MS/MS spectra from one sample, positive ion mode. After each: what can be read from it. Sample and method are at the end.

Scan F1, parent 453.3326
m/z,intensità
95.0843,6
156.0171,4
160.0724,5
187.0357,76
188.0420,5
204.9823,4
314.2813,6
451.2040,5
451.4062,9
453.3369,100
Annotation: Tentative composition C23H50O6P+. A better scan would help confirm this. Retention time: 564 s.

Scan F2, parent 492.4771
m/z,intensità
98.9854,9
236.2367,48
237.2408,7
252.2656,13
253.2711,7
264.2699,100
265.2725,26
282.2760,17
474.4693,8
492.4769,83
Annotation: Ion formula C32H62NO2+; adduct and structure open. A better scan would help confirm this. Retention time: 557 s.

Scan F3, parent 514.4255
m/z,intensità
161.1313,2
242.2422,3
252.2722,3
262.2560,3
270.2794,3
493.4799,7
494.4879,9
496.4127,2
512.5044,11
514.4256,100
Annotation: Tentative composition C33H56NO3+. Retention time: 562 s.

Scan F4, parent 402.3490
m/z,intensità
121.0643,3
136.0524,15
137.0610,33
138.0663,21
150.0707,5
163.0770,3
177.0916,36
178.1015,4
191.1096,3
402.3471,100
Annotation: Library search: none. No formula scored well. By mass alone: 138.0663 C6H8N3O+. Retention time: 549 s.

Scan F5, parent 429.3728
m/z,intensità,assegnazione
163.1129,9,C11H15O+
165.0914,59,C10H13O2+
166.0916,7,
177.0915,7,C11H13O2+
191.1067,7,C12H15O2+
205.1222,9,C13H17O2+
219.1424,5,
247.1723,4,
427.3025,7,
429.3747,100,C29H49O2+ (precursor)
Annotation: Ion formula C29H49O2+; adduct and structure open. A better scan would help confirm this. Retention time: 545 s.

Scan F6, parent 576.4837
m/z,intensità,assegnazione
199.1702,5,C12H23O2+
227.2006,100,C14H27O2+
228.2042,16,
229.2069,3,
255.2325,4,C16H31O2+
559.4540,2,
576.4869,7,C32H66NO7+ (precursor)
Annotation: Tentatively CCCCCCCCCCCC(=O)OCCOCCOCCOCCOC(=O)CCCCCCCCCCC or a related isomer (C32H62O7, [M+NH4]+). Class: Glycerolipids. Retention time: 551 s.
Structure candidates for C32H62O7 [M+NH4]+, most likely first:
- 0.66 CCCCCCCCCCCC(=O)OCCOCCOCCOCCOC(=O)CCCCCCCCCCC
- 0.34 none of these

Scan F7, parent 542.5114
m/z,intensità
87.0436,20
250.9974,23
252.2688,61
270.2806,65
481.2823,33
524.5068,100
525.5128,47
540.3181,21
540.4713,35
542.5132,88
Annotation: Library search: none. No formula scored well. By mass alone: 87.0436 C4H7O2+. Retention time: 565 s.

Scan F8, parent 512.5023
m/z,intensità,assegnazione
228.2307,11,
242.2484,14,C15H32NO+
252.2725,14,
256.2623,17,
266.2846,17,C18H36N+
284.2961,32,
285.3039,11,
494.4931,86,C32H64NO2+ loss of H2O
495.4989,36,
512.5015,100,C32H66NO3+ (precursor)
Annotation: Tentatively the lipid Cer 32:0;O2 (C32H65NO3, [M+H]+). A better scan would help confirm this. Retention time: 567 s.

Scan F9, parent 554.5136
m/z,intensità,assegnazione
252.2666,19,
264.2695,100,C18H34N+
265.2730,38,
282.2772,17,
312.2541,15,C18H34NO3+
330.2683,7,
506.4884,14,
518.4946,17,C34H64NO2+ loss of 2 H2O
536.5045,59,C34H66NO3+ loss of H2O
537.5087,26,
Annotation: Likely the lipid Cer 34:1;O3 (C34H67NO4, [M+H]+). A better scan would help confirm this. Retention time: 571 s.

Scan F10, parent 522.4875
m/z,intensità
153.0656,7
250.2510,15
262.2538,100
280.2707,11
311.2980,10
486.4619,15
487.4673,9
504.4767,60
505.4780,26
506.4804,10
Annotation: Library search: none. Ranked ion formulas (unconfirmed): C33H64NO3+ 0.79. Top candidate: [M+H]+ of C33H63NO3. Assuming C33H64NO3+: main product ions: 504.4767 C33H62NO2+, 262.2538 C18H32N+. Losses from the precursor: H2O to 504.4767. Retention time: 541 s.

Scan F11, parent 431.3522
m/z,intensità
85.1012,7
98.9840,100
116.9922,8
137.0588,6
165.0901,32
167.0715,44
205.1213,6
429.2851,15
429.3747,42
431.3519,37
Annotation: Tentative composition C28H47O3+. A better scan would help confirm this. Much of the strong signal is not assigned to this ion. Retention time: 553 s.

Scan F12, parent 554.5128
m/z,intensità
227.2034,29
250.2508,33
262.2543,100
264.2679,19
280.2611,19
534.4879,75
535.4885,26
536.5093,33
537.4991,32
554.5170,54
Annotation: Ion formula C34H68NO4+; adduct and structure open. A better scan would help confirm this. Retention time: 542 s.

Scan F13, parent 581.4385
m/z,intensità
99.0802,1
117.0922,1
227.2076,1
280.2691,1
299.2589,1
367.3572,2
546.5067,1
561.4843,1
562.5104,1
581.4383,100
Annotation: Tentative composition C32H62NaO7+. A better scan would help confirm this. Retention time: 549 s.

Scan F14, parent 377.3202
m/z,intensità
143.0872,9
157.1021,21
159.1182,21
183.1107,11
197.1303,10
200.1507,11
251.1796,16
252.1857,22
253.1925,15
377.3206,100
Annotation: Tentative composition C28H41+. Retention time: 553 s.

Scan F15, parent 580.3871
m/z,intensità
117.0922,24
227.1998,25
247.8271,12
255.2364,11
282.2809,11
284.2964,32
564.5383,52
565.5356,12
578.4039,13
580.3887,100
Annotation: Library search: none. No formula scored well. Retention time: 542 s.

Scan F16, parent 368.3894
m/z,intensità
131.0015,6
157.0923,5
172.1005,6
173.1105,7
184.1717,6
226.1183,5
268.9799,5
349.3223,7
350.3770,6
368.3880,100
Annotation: Tentative composition C24H50NO+. A better scan would help confirm this. Retention time: 571 s.

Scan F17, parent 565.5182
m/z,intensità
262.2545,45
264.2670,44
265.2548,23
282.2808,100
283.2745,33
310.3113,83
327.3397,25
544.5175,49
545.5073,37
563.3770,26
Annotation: Ion formula C36H69O4+; adduct and structure open. A better scan would help confirm this. Much of the strong signal is not assigned to this ion. Retention time: 572 s.

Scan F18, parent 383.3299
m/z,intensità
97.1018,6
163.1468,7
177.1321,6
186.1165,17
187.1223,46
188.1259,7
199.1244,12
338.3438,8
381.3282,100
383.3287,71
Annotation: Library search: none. No formula scored well. By mass alone: 97.1018 C7H13+. Retention time: 553 s.

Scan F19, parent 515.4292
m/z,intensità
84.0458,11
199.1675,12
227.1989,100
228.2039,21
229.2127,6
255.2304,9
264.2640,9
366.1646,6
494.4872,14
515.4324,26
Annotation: Tentative composition C30H59O6+. A better scan would help confirm this. Retention time: 556 s.

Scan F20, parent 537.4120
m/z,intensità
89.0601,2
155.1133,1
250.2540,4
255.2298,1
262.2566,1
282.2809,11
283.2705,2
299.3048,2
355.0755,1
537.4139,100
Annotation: Tentative composition C30H58NaO6+. This ion alone may not settle the call. Retention time: 555 s.

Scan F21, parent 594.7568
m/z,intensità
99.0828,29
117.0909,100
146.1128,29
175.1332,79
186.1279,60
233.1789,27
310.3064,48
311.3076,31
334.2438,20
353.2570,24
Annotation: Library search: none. No formula scored well. By mass alone: 117.0909 C6H13O2+. Retention time: 547 s.

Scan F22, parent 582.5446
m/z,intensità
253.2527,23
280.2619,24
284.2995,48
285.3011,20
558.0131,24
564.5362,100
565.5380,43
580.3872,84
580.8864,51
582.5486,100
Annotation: Tentative composition C36H72NO4+. Retention time: 543 s.

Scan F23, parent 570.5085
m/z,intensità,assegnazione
238.2532,33,C16H32N+
264.2680,100,C18H34N+
265.2733,24,
282.2802,22,C18H36NO+
510.4895,90,C32H64NO3+ loss of C2H4O2
511.4878,23,
550.5235,87,
551.5209,24,
552.4984,39,C34H66NO4+ loss of H2O
570.5102,51,C34H68NO5+ (precursor)
Annotation: Likely formula C34H67NO5 ([M+H]+, ion C34H68NO5+). Retention time: 564 s.

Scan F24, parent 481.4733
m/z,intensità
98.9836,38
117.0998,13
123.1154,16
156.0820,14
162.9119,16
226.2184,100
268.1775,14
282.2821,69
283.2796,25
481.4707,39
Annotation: Ion formula C30H61N2O2+; adduct and structure open. A better scan would help confirm this. Retention time: 543 s.

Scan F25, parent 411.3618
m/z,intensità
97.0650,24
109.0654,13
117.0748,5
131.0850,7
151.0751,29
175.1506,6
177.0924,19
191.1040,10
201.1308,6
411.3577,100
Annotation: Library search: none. No formula scored well. By mass alone: 109.0654 C7H9O+, 97.0650 C6H9O+. Retention time: 565 s.

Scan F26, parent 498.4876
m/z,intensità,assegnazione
95.0856,9,C7H11+
98.9849,13,
228.2342,9,
238.2539,11,C16H32N+
242.2478,15,C15H32NO+
256.2613,25,
270.2819,9,
480.4777,86,C31H62NO2+ loss of H2O
481.4829,28,
498.4881,100,C31H64NO3+ (precursor)
Annotation: Likely formula C31H63NO3 ([M+H]+, ion C31H64NO3+). A better scan would help confirm this. Retention time: 549 s.

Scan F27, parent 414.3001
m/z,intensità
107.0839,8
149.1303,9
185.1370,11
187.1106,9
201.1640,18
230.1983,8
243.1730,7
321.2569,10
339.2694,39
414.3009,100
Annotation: Ion formula C26H40NO3+; adduct and structure open. Retention time: 558 s.

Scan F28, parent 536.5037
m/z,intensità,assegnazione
236.2366,26,C16H30N+
250.2581,9,
262.2536,100,C18H32N+
263.2566,19,
264.2661,15,
280.2654,12,
282.2815,19,
500.4732,9,
518.4925,88,C34H64NO2+ loss of H2O
519.4949,29,
Annotation: Likely formula C34H65NO3 ([M+H]+, ion C34H66NO3+). A better scan would help confirm this. Retention time: 563 s.

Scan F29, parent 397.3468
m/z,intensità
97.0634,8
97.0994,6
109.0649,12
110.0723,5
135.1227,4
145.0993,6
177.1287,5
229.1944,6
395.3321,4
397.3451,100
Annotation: Tentative composition C28H45O+. Retention time: 546 s.

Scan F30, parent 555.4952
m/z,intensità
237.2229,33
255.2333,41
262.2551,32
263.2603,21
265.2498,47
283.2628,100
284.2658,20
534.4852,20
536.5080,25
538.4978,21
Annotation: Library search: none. No formula scored well. Retention time: 543 s.

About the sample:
Species: Homo sapiens
MS platform: maXis
Study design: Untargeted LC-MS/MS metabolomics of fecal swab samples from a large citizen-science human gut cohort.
Material: feces
Extract: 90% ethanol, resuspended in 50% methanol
Clinical group: unhealthy (not otherwise specified)
Title: AmericanGut3K dataset
MassIVE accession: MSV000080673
